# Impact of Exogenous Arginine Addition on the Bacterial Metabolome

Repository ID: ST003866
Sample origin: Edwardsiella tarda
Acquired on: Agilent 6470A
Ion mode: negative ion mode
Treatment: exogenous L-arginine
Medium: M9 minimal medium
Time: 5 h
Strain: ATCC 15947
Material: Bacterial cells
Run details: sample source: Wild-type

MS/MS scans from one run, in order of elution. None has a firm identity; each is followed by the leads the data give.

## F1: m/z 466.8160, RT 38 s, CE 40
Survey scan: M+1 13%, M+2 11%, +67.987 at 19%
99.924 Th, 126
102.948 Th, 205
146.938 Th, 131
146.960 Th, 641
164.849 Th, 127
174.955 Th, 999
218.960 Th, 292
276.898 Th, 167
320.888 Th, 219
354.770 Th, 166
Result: Reads as inorganic or metal-containing ion. Estimated probability 0.80.

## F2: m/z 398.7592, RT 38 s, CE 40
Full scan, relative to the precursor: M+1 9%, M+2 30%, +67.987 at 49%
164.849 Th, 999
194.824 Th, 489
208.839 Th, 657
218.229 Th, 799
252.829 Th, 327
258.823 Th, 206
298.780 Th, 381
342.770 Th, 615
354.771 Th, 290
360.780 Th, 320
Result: Reads as inorganic or metal-containing ion. Estimated probability 0.80.

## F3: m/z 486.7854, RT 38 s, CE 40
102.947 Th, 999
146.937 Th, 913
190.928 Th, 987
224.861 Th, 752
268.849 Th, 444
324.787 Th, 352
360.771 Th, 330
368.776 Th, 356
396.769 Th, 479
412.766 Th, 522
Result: Reads as inorganic or metal-containing ion. Estimated probability 0.80. The spectrum may be mixed.
